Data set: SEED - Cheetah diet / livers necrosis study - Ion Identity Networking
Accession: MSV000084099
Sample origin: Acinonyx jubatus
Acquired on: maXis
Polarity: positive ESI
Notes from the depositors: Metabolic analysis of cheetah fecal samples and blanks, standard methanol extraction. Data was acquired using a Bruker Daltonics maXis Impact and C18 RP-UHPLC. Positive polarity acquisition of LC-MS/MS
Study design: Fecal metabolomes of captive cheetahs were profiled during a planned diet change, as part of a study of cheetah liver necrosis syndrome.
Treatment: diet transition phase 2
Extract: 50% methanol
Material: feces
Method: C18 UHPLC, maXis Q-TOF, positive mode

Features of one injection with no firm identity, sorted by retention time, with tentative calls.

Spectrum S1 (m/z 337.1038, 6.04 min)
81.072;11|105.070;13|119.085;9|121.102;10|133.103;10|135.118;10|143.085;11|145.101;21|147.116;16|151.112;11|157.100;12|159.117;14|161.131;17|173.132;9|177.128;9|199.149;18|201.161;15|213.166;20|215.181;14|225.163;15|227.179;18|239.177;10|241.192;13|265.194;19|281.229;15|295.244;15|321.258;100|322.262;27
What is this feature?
Fragments with one fitting formula: 159.117 C12H15+, 151.112 C10H15O+, 145.101 C11H13+, 143.085 C11H11+, 121.102 C9H13+, 119.085 C9H11+, 105.070 C8H9+.

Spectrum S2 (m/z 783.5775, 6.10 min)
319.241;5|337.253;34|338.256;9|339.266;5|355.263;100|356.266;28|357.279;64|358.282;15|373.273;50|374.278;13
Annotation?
Tentatively CC(CCC(=O)O)C1CCC2C3C(O)CC4CC(OC(=O)CCC(C)C5CCC6C7C(O)CC8CC(O)CCC8(C)C7CC(O)C56C)CCC4(C)C3CCC12C or a related isomer (C48H78O8, [M+H]+).
Possible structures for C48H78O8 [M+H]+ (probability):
0.38 CC(CCC(=O)O)C1CCC2C3C(O)CC4CC(OC(=O)CCC(C)C5CCC6C7C(O)CC8CC(O)CCC8(C)C7CC(O)C56C)CCC4(C)C3CCC12C
0.10 CC(CCC(=O)OC1CCC2(C)C(C1)CC(O)C1C2CC(O)C2(C)C(C(C)CCC(=O)O)CCC12)C1CCC2C3CCC4CC(O)CCC4(C)C3CC(O)C12C
0.07 CC(CCC(=O)OC1CCC2(C)C(C1)CC(O)C1C2CC(O)C2(C)C(C(C)CCC(=O)O)CCC12)C1CCC2C3C(O)CC4CC(O)CCC4(C)C3CCC12C
0.45 other
Peak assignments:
319.241 = C24H31+
337.253 = C24H33O+
339.266 = C24H35O+
355.263 = C24H35O2+
357.279 = C24H37O2+
373.273 = C24H37O3+

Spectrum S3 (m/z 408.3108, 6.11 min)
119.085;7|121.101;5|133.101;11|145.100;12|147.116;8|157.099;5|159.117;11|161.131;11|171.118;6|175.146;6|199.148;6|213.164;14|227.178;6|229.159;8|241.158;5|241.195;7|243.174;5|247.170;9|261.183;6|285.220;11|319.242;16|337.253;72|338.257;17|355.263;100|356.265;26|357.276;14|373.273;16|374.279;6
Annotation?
Tentatively 7alpha-hydroxy-3-oxo-5beta-cholan-24-oate, CC(CCC(=O)O)C1CCC2C3C(O)CC4CC(=O)CCC4(C)C3CCC12C or a related isomer (C24H38O4, [M+NH4]+). Likely class: Steroids and steroid derivatives.
Possible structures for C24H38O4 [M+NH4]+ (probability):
0.41 7alpha-hydroxy-3-oxo-5beta-cholan-24-oate, CC(CCC(=O)O)C1CCC2C3C(O)CC4CC(=O)CCC4(C)C3CCC12C
0.24 12alpha-hydroxy-3-oxo-5beta-cholan-24-oate, CC(CCC(=O)O)C1CCC2C3CCC4CC(=O)CCC4(C)C3CC(O)C12C
0.06 3beta-Hydroxy-11-oxo-5beta-cholan-24-oic Acid, CC(CCC(=O)O)C1CCC2C3CCC4CC(O)CCC4(C)C3C(=O)CC12C
0.05 CC(CCC(=O)O)C1CCC2C3CC(=O)C4CC(O)CCC4(C)C3CCC12C
0.24 other
Peak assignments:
119.085 = C9H11+
121.101 = C9H13+
133.101 = C10H13+
145.100 = C11H13+
147.116 = C11H15+
159.117 = C12H15+
161.131 = C12H17+
199.148 = C15H19+
213.164 = C16H21+
247.170 = C16H23O2+
261.183 = C17H25O2+
319.242 = C24H31+ (H11NO4 lost)
337.253 = C24H33O+ (H9NO3 lost)
355.263 = C24H35O2+ (2 H2O + NH3 lost)
373.273 = C24H37O3+ (H2O + NH3 lost)

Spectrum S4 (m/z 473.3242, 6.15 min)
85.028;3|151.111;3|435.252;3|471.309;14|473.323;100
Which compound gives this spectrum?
Ion formula C27H46NaO5+; adduct and structure open. A better scan would help confirm this.

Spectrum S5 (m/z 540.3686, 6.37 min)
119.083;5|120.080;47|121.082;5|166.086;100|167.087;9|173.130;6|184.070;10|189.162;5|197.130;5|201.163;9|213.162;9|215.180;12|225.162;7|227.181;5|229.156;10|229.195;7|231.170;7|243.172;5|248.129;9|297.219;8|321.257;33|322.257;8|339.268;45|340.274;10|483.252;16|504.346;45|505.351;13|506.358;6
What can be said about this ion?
Likely Phe-DCA, CC(CCC(=O)NC(Cc1ccccc1)C(=O)O)C1CCC2C3CCC4CC(O)CCC4(C)C3CC(O)C12C (C33H49NO5, [M+H]+).
Possible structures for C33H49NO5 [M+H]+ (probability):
0.71 Phe-DCA, CC(CCC(=O)NC(Cc1ccccc1)C(=O)O)C1CCC2C3CCC4CC(O)CCC4(C)C3CC(O)C12C
0.04 Phenylalanine conjugated chenodeoxycholic acid, CC(CCC(=O)NC(Cc1ccccc1)C(=O)O)C1CCC2C3C(O)CC4CC(O)CCC4(C)C3CCC12C
0.25 other
Peak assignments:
120.080 = C8H10N+ phenylalanine immonium
166.086 = C9H12NO2+
201.163 = C15H21+
215.180 = C16H23+
225.162 = C17H21+
229.195 = C17H25+
243.172 = C17H23O+
297.219 = C21H29O+
321.257 = C24H33+
322.257 = C16H36NO5+
339.268 = C24H35O+
504.346 = C33H46NO3+ (2 H2O lost)

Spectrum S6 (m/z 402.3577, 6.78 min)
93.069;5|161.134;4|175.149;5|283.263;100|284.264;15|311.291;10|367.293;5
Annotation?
Ion formula C23H48NO4+; adduct and structure open. A better scan would help confirm this.
Peak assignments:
93.069 = C7H9+
175.149 = C13H19+
283.263 = C18H35O2+

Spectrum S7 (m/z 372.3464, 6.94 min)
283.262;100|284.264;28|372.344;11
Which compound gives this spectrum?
Tentatively 2-hexadecanoyloxyethyl-(2-hydroxyethyl)-dimethylazanium, CCCCCCCCCCCCCCCC(=O)OCC[N+](C)(C)CCO or a related isomer (C22H46NO3, [M]+).
Possible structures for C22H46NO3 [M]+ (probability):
0.63 2-hexadecanoyloxyethyl-(2-hydroxyethyl)-dimethylazanium, CCCCCCCCCCCCCCCC(=O)OCC[N+](C)(C)CCO
0.37 other
Peak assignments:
283.262 = C18H35O2+ (C4H11NO lost)
372.344 = precursor

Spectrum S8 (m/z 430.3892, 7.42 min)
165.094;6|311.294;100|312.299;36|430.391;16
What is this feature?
Ion formula C25H52NO4+; adduct and structure open. A better scan would help confirm this.
Peak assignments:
311.294 = C20H39O2+
430.391 = precursor
